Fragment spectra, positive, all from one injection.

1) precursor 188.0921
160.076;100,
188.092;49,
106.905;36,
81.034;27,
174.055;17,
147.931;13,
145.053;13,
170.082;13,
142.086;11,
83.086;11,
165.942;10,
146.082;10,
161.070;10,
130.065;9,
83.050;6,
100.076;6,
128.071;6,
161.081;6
Likely formula C8H13NO4 ([M+H]+, ion C8H14NO4+). tR 21.3 min.

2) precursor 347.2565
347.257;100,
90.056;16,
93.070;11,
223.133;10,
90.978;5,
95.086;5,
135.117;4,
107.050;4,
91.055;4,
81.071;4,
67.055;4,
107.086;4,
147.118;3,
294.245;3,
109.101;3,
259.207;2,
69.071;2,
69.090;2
Small ions: 147.118 C11H15+, 107.086 C8H11+, 107.050 C7H7O+, 95.086 C7H11+, 93.070 C7H9+, 91.055 C7H7+, 90.056 C3H8NO2+, 81.071 C6H9+, 69.071 C5H9+, 67.055 C5H7+. Often a marker: 91.055 (benzyl or tropylium); isomers are possible. tR 21.2 min.

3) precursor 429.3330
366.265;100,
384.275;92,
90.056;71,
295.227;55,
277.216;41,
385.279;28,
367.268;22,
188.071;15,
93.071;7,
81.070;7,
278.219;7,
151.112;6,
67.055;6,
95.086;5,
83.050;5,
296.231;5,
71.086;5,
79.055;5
Losses from the precursor: C2H7N to 384.275. Small ions: 151.112 C10H15O+, 95.086 C7H11+, 93.071 C7H9+, 90.056 C3H8NO2+, 83.050 C5H7O+, 81.070 C6H9+, 67.055 C5H7+. Tentative formulas, best first: C23H45N2O5+, score 0.30. tR 21.3 min.

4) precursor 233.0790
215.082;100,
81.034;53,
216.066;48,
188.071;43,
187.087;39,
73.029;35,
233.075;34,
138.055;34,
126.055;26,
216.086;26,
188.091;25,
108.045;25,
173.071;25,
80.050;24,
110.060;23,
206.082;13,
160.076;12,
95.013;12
Small ions: 126.055 C6H8NO2+, 110.060 C6H8NO+, 108.045 C6H6NO+, 95.013 C5H3O2+, 81.034 C5H5O+, 80.050 C5H6N+, 73.029 C3H5O2+. tR 21.3 min.

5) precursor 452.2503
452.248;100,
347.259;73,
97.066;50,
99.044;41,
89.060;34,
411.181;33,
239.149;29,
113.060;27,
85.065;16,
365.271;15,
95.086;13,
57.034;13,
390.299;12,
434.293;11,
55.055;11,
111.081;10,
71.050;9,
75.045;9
Small ions: 113.060 C6H9O2+, 111.081 C7H11O+, 99.044 C5H7O2+, 97.066 C6H9O+, 95.086 C7H11+, 89.060 C4H9O2+, 85.065 C5H9O+, 75.045 C3H7O2+, 71.050 C4H7O+. Often a marker: 89.060 (polyethylene glycol unit); isomers are possible. tR 21.3 min.

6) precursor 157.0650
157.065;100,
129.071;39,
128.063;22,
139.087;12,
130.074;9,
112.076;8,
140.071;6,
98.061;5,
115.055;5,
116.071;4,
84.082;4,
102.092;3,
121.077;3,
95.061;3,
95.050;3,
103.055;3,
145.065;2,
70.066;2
Ion formula probably C11H9O+. tR 21.3 min.
Assigned peaks: 129.071 C10H9+ | 128.063 C10H8+• | 115.055 C9H7+ | 103.055 C8H7+

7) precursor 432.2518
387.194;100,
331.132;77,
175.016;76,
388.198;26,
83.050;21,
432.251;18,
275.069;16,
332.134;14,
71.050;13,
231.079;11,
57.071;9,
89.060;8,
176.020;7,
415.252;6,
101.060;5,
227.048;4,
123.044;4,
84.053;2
Losses from the precursor: C2H7N to 387.194. Small ions: 101.060 C5H9O2+, 89.060 C4H9O2+, 83.050 C5H7O+, 71.050 C4H7O+. Tentative formulas, best first: C21H39NO6P+, score 0.40. tR 21.2 min.

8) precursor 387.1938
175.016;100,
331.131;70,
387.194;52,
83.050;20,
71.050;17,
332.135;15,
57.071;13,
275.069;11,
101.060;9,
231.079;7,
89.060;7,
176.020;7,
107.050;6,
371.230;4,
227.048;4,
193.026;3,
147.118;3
Ion formula probably C21H27N2O5+. tR 21.2 min.
Assigned peaks: 387.194 C21H27N2O5+ precursor | 331.131 C17H19N2O5+ | 275.069 C13H11N2O5+ | 107.050 C7H7O+ | 101.060 C5H9O2+ | 83.050 C5H7O+ | 71.050 C4H7O+ | 57.071 C4H9+

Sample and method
Organism: Cyrtopodium glutiniferum
Instrument: Q Exactive Plus
Preparation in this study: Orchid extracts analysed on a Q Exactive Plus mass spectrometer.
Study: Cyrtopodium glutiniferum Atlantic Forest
